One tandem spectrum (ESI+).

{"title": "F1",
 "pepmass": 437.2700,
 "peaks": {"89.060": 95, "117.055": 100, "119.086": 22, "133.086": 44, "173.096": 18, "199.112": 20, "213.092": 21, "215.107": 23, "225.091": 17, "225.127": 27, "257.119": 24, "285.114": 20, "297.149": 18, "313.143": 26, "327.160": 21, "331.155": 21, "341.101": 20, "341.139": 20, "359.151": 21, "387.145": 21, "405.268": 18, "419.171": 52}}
Best ion formula, uncertain: C28H37O4+. The call may need more than this one scan. (p = 0.50). Retention time: 349 s.
Peak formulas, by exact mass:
- 117.055 C5H9O3+
- 119.086 C9H11+
- 173.096 C12H13O+
- 199.112 C14H15O+
- 213.092 C14H13O2+
- 215.107 C14H15O2+
- 225.091 C15H13O2+
- 225.127 C16H17O+
- 297.149 C19H21O3+
- 313.143 C19H21O4+
- 327.160 C20H23O4+

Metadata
Source given for the study: environmental samples
Acquired on: Q Exactive
Preparation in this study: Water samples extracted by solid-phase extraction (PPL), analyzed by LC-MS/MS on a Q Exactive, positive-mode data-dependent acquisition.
Extract: solid-phase extraction (PPL)
Setting: coral reef, Moorea
Material: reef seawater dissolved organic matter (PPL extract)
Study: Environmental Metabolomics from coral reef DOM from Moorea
